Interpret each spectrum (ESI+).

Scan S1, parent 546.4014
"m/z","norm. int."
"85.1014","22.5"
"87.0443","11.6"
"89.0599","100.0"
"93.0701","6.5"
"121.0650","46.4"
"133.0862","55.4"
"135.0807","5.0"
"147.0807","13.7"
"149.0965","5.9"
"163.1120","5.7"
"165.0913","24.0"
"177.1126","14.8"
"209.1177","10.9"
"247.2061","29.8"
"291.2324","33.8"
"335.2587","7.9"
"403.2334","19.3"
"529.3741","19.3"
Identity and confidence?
[M+NH4]+ of C29H52O8; a weak lead is CCCCCCCCCc1ccc(OCCOCCOCCOCCOCCOCCOCCO)cc1 or something close to it. Class: Benzene and substituted derivatives. RT = 6.4 min.
Possible structures for C29H52O8 [M+NH4]+ (probability): CCCCCCCCCc1ccc(OCCOCCOCCOCCOCCOCCOCCO)cc1: 0.22; CCCCCCC(C)(C)c1ccc(OCCOCCOCCOCCOCCOCCOCCO)cc1: 0.18; none of these: 0.60
Fragment ions: 529.3741 C29H53O8+ (NH3 lost); 403.2334 C20H35O8+; 291.2324 C19H31O2+; 247.2061 C17H27O+; 209.1177 C12H17O3+; 165.0913 C10H13O2+; 163.1120 C11H15O+; 149.0965 C10H13O+; 147.0807 C10H11O+; 135.0807 C9H11O+; 121.0650 C8H9O+; 93.0701 C7H9+; 87.0443 C4H7O2+; 85.1014 C6H13+

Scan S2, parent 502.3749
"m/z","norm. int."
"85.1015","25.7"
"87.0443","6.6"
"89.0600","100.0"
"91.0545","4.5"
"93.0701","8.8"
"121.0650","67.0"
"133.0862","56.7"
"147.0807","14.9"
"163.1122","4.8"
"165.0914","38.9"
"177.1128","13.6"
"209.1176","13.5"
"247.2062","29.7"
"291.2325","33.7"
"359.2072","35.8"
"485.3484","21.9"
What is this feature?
[M+NH4]+ of C27H48O7; a weak lead is CCCCCCCCCc1ccc(OCCOCCOCCOCCOCCOCCO)cc1 or something close to it. Class: Benzene and substituted derivatives. RT = 6.4 min.
Possible structures for C27H48O7 [M+NH4]+ (probability): CCCCCCC(C)(C)c1ccc(OCCOCCOCCOCCOCCOCCO)cc1: 0.21; CCCCCCCCCc1ccc(OCCOCCOCCOCCOCCOCCO)cc1: 0.14; none of these: 0.65
Fragment ions: 485.3484 C27H49O7+ (NH3 lost); 359.2072 C18H31O7+; 247.2062 C17H27O+; 209.1176 C12H17O3+; 165.0914 C10H13O2+; 163.1122 C11H15O+; 147.0807 C10H11O+; 121.0650 C8H9O+; 93.0701 C7H9+; 91.0545 C7H7+; 87.0443 C4H7O2+; 85.1015 C6H13+

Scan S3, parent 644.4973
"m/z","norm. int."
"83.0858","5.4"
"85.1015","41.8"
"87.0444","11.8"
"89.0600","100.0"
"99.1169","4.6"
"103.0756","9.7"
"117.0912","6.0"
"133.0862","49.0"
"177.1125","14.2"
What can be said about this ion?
[M+NH4]+ of C32H66O11; a weak lead is CCCCCCCCCCCCOCCOCCOCCOCCOCCOCCOCCOCCOCCOCCO or something close to it. RT = 6.4 min.
Possible structures for C32H66O11 [M+NH4]+ (probability): CCCCCCCCCCCCOCCOCCOCCOCCOCCOCCOCCOCCOCCOCCO: 0.66; CC(C)CC(C)CC(CC(C)C)OCCOCCOCCOCCOCCOCCOCCOCCOCCOCCO: 0.03; none of these: 0.31
Fragment ions: 177.1125 C8H17O4+; 133.0862 C6H13O3+; 117.0912 C6H13O2+; 103.0756 C5H11O2+; 99.1169 C7H15+; 89.0600 C4H9O2+; 87.0444 C4H7O2+; 85.1015 C6H13+; 83.0858 C6H11+

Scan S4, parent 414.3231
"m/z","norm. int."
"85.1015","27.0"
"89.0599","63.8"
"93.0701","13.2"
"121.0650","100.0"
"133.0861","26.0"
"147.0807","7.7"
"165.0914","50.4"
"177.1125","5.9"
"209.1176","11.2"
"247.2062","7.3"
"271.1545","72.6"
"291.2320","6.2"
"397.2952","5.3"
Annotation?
Likely formula C23H40O5 ([M+NH4]+, ion C23H44NO5+). RT = 6.4 min.
Possible structures for C23H40O5 [M+NH4]+ (probability): CCCCCCC(C)(C)c1ccc(OCCOCCOCCOCCO)cc1: 0.30; none of these: 0.70
Fragment ions: 397.2952 C23H41O5+ (NH3 lost); 271.1545 C14H23O5+; 209.1176 C12H17O3+; 165.0914 C10H13O2+; 147.0807 C10H11O+; 121.0650 C8H9O+; 93.0701 C7H9+; 85.1015 C6H13+

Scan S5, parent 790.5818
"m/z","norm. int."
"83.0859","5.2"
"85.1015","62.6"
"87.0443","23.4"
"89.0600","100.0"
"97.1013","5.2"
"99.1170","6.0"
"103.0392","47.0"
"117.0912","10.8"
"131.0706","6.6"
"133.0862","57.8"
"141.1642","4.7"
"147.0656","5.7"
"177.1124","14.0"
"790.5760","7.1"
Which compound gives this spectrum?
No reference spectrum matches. Formula: undetermined. Low-mass fragments fit 147.0656 C6H11O4+, 133.0862 C6H13O3+, 131.0706 C6H11O3+, 117.0912 C6H13O2+, 103.0392 C4H7O3+, 99.1170 C7H15+, 97.1013 C7H13+, 89.0600 C4H9O2+, 87.0443 C4H7O2+, 85.1015 C6H13+, 83.0859 C6H11+. Commonly read as 133.0862 (polyethylene glycol unit), 89.0600 (polyethylene glycol unit), though other structures fit. RT = 6.4 min

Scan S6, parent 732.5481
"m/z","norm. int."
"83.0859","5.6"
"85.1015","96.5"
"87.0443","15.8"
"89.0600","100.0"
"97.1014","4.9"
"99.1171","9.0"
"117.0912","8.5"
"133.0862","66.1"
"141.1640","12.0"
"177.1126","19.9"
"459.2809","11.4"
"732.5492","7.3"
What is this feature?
[M+NH4]+ of C36H74O13; a weak lead is CCCCCCCCCCCCOCCOCCOCCOCCOCCOCCOCCOCCOCCOCCOCCOCCO or something close to it. Class: Organooxygen compounds. RT = 6.4 min.
Possible structures for C36H74O13 [M+NH4]+ (probability): CCCCCCCCCCCCOCCOCCOCCOCCOCCOCCOCCOCCOCCOCCOCCOCCO: 0.53; none of these: 0.47
Fragment ions: 732.5492 C36H78NO13+ (precursor); 459.2809 C20H43O11+; 177.1126 C8H17O4+; 141.1640 C10H21+; 133.0862 C6H13O3+; 117.0912 C6H13O2+; 99.1171 C7H15+; 97.1014 C7H13+; 89.0600 C4H9O2+; 87.0443 C4H7O2+; 85.1015 C6H13+; 83.0859 C6H11+

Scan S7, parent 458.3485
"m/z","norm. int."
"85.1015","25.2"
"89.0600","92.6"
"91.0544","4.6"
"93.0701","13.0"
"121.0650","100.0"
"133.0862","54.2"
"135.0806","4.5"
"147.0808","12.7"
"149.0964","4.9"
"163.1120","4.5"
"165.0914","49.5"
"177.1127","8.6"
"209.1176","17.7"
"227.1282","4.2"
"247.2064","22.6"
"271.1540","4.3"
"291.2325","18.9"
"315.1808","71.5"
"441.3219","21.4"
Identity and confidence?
[M+NH4]+ of C25H44O6; a weak lead is CCCCCCCCCc1ccc(OCCOCCOCCOCCOCCO)cc1 or something close to it. RT = 6.4 min.
Possible structures for C25H44O6 [M+NH4]+ (probability): CCCCCCC(C)(C)c1ccc(OCCOCCOCCOCCOCCO)cc1: 0.28; CCCCCCCCCc1ccc(OCCOCCOCCOCCOCCO)cc1: 0.14; none of these: 0.58
Fragment ions: 441.3219 C25H45O6+ (NH3 lost); 315.1808 C16H27O6+; 271.1540 C14H23O5+; 247.2064 C17H27O+; 227.1282 C12H19O4+; 209.1176 C12H17O3+; 165.0914 C10H13O2+; 163.1120 C11H15O+; 149.0964 C10H13O+; 147.0808 C10H11O+; 135.0806 C9H11O+; 121.0650 C8H9O+; 93.0701 C7H9+; 91.0544 C7H7+; 85.1015 C6H13+

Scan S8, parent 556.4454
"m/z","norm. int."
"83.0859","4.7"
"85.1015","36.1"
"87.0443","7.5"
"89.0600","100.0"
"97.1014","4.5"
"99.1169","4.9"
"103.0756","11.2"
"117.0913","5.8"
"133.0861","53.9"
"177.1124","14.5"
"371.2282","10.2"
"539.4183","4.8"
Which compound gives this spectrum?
[M+NH4]+ of C28H58O9; a weak lead is Octaethylene glycol monododecyl ether, CCCCCCCCCCCCOCCOCCOCCOCCOCCOCCOCCOCCO or something close to it. Class: Organooxygen compounds. RT = 6.5 min.
Possible structures for C28H58O9 [M+NH4]+ (probability): Octaethylene glycol monododecyl ether, CCCCCCCCCCCCOCCOCCOCCOCCOCCOCCOCCOCCO: 0.57; none of these: 0.43
Fragment ions: 539.4183 C28H59O9+ (NH3 lost); 371.2282 C16H35O9+; 177.1124 C8H17O4+; 133.0861 C6H13O3+; 117.0913 C6H13O2+; 103.0756 C5H11O2+; 99.1169 C7H15+; 97.1014 C7H13+; 89.0600 C4H9O2+; 87.0443 C4H7O2+; 85.1015 C6H13+; 83.0859 C6H11+

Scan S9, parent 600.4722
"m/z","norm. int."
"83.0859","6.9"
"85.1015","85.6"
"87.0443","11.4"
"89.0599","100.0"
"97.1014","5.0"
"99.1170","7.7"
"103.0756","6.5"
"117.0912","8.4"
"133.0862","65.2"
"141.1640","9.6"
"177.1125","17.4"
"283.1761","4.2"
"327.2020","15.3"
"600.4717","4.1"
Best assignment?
[M+NH4]+ of C30H62O10; a weak lead is CCCCCCCCCCOCC(C)OCC(C)OCCOCCOCCOCCOCCOCCOCCO or something close to it. Class: Organooxygen compounds. RT = 6.5 min.
Possible structures for C30H62O10 [M+NH4]+ (probability): CCCCCCCCCCOCC(C)OCC(C)OCCOCCOCCOCCOCCOCCOCCO: 0.52; Polidocanol, CCCCCCCCCCCCOCCOCCOCCOCCOCCOCCOCCOCCOCCO: 0.03; none of these: 0.45
Fragment ions: 600.4717 C30H66NO10+ (precursor); 327.2020 C14H31O8+; 283.1761 C12H27O7+; 177.1125 C8H17O4+; 141.1640 C10H21+; 133.0862 C6H13O3+; 117.0912 C6H13O2+; 103.0756 C5H11O2+; 99.1170 C7H15+; 97.1014 C7H13+; 89.0599 C4H9O2+; 87.0443 C4H7O2+; 85.1015 C6H13+; 83.0859 C6H11+

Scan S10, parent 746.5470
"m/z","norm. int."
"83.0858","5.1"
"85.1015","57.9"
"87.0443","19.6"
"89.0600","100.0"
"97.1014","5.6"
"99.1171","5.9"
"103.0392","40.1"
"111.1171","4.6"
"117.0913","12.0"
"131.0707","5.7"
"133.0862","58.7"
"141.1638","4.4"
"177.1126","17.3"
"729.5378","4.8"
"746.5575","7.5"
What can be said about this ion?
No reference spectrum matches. Formula: undetermined. Low-mass fragments fit 133.0862 C6H13O3+, 131.0707 C6H11O3+, 117.0913 C6H13O2+, 103.0392 C4H7O3+, 99.1171 C7H15+, 97.1014 C7H13+, 89.0600 C4H9O2+, 87.0443 C4H7O2+, 85.1015 C6H13+, 83.0858 C6H11+. Commonly read as 133.0862 (polyethylene glycol unit), 89.0600 (polyethylene glycol unit), though other structures fit. RT = 6.5 min

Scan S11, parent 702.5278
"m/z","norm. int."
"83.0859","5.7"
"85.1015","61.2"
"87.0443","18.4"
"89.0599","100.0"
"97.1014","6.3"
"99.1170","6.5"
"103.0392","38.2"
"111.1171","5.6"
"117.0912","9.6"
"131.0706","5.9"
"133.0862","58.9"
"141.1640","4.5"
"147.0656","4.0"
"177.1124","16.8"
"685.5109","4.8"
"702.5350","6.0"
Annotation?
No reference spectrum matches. Formula: undetermined. Low-mass fragments fit 133.0862 C6H13O3+, 131.0706 C6H11O3+, 117.0912 C6H13O2+, 111.1171 C8H15+, 103.0392 C4H7O3+, 99.1170 C7H15+, 97.1014 C7H13+, 89.0599 C4H9O2+, 87.0443 C4H7O2+, 85.1015 C6H13+, 83.0859 C6H11+. Commonly read as 133.0862 (polyethylene glycol unit), 89.0599 (polyethylene glycol unit), though other structures fit. RT = 6.5 min

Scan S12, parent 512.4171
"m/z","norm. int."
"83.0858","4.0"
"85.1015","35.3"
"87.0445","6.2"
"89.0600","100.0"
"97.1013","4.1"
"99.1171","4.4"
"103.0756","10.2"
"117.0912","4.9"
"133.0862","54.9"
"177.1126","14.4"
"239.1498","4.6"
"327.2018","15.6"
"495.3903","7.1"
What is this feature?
[M+NH4]+ of C26H54O8; a weak lead is Dodecylheptaglycol, CCCCCCCCCCCCOCCOCCOCCOCCOCCOCCOCCO or something close to it. Class: Organooxygen compounds. RT = 6.5 min.
Possible structures for C26H54O8 [M+NH4]+ (probability): Dodecylheptaglycol, CCCCCCCCCCCCOCCOCCOCCOCCOCCOCCOCCO: 0.70; none of these: 0.30
Fragment ions: 495.3903 C26H55O8+ (NH3 lost); 327.2018 C14H31O8+; 239.1498 C10H23O6+; 177.1126 C8H17O4+; 133.0862 C6H13O3+; 117.0912 C6H13O2+; 103.0756 C5H11O2+; 99.1171 C7H15+; 97.1013 C7H13+; 89.0600 C4H9O2+; 87.0445 C4H7O2+; 85.1015 C6H13+; 83.0858 C6H11+

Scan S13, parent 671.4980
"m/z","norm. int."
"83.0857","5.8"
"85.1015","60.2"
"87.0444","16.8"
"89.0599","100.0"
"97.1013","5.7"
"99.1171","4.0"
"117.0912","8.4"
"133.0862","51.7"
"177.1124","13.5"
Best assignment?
Likely formula C34H70O12 ([M+H]+, ion C34H71O12+). Class: Organooxygen compounds. RT = 6.5 min.
Possible structures for C34H70O12 [M+H]+ (probability): CCCCCCCCCCCCOCCOCCOCCOCCOCCOCCOCCOCCOCCOCCOCCO: 0.39; none of these: 0.61
Fragment ions: 177.1124 C8H17O4+; 133.0862 C6H13O3+; 117.0912 C6H13O2+; 99.1171 C7H15+; 97.1013 C7H13+; 89.0599 C4H9O2+; 87.0444 C4H7O2+; 85.1015 C6H13+; 83.0857 C6H11+

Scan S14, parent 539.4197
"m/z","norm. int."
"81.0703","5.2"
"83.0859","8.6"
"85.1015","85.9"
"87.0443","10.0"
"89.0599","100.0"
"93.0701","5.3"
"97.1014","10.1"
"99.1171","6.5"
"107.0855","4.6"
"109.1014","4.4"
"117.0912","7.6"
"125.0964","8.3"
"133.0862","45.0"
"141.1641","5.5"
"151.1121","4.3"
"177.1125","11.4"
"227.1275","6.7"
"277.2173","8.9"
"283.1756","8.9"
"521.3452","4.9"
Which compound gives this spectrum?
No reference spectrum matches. Formula: undetermined. Low-mass fragments fit 141.1641 C10H21+, 133.0862 C6H13O3+, 125.0964 C8H13O+, 117.0912 C6H13O2+, 99.1171 C7H15+, 97.1014 C7H13+, 93.0701 C7H9+, 89.0599 C4H9O2+, 87.0443 C4H7O2+, 85.1015 C6H13+, 83.0859 C6H11+, 81.0703 C6H9+. Commonly read as 133.0862 (polyethylene glycol unit), 89.0599 (polyethylene glycol unit), though other structures fit. RT = 6.5 min

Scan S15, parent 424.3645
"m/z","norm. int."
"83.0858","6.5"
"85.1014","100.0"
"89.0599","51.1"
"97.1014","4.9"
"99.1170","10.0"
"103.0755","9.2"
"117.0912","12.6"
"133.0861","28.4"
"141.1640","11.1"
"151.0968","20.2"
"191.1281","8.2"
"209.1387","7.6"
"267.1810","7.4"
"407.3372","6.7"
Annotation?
[M+NH4]+ of C22H46O6; a weak lead is Laureth-5, CCCCCCCCCCCCOCCOCCOCCOCCOCCO or something close to it. RT = 6.5 min.
Fragment ions: 407.3372 C22H47O6+ (NH3 lost); 267.1810 C12H27O6+; 209.1387 C9H21O5+; 191.1281 C9H19O4+; 151.0968 C6H15O4+; 141.1640 C10H21+; 117.0912 C6H13O2+; 103.0755 C5H11O2+; 99.1170 C7H15+; 97.1014 C7H13+; 85.1014 C6H13+; 83.0858 C6H11+

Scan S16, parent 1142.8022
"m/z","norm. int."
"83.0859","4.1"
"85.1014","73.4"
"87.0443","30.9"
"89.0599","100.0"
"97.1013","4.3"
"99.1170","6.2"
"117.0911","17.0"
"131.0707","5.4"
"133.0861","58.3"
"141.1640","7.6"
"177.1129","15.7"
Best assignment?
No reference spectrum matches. Formula: undetermined. Low-mass fragments fit 141.1640 C10H21+, 133.0861 C6H13O3+, 131.0707 C6H11O3+, 117.0911 C6H13O2+, 99.1170 C7H15+, 89.0599 C4H9O2+, 87.0443 C4H7O2+, 85.1014 C6H13+. Commonly read as 133.0861 (polyethylene glycol unit), 89.0599 (polyethylene glycol unit), though other structures fit. RT = 6.6 min

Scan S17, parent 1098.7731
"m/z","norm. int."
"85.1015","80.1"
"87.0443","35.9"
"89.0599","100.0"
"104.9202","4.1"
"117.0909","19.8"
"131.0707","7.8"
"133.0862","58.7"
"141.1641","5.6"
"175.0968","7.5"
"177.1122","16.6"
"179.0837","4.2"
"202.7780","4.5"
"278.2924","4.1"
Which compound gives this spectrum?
Ion formula probably C60H108NO16+. This ion alone may not settle the call. RT = 6.6 min.
Fragment ions: 175.0968 C8H15O4+; 141.1641 C10H21+; 131.0707 C6H11O3+; 117.0909 C6H13O2+; 87.0443 C4H7O2+; 85.1015 C6H13+

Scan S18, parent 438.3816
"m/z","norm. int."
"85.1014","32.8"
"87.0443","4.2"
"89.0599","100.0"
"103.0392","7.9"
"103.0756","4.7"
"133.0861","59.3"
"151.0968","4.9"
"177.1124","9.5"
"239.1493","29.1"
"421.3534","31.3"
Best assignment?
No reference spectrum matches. Formula: undetermined. Low-mass fragments fit 133.0861 C6H13O3+, 103.0392 C4H7O3+, 89.0599 C4H9O2+, 85.1014 C6H13+. Commonly read as 133.0861 (polyethylene glycol unit), 89.0599 (polyethylene glycol unit), though other structures fit. RT = 6.6 min

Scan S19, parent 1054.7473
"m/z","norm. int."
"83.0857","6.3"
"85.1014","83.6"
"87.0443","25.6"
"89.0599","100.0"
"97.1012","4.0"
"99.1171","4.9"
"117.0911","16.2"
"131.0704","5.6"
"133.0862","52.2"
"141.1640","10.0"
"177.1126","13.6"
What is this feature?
Ion formula probably C51H108NO20+. RT = 6.6 min.
Possible structures for C51H104O20 [M+NH4]+ (probability): CCCCCCCCCCCCCOCCOCCOCCOCCOCCOCCOCCOCCOCCOCCOCCOCCOCCOCCOCCOCCOCCOCCOCCO: 0.24; CC(C)CCCCCCCCCCOCCOCCOCCOCCOCCOCCOCCOCCOCCOCCOCCOCCOCCOCCOCCOCCOCCOCCOCCO: 0.05; none of these: 0.71
Fragment ions: 177.1126 C8H17O4+; 141.1640 C10H21+; 133.0862 C6H13O3+; 131.0704 C6H11O3+; 117.0911 C6H13O2+; 99.1171 C7H15+; 97.1012 C7H13+; 89.0599 C4H9O2+; 87.0443 C4H7O2+; 85.1014 C6H13+; 83.0857 C6H11+

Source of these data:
Organism listed for the study: Homo sapiens
Mass spectrometer: Q Exactive
Preparation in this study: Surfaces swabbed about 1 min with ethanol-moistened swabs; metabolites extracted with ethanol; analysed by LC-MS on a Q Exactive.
Material: surface swab
Setting: house
Extract: ethanol
Title: Homechem LCMS data
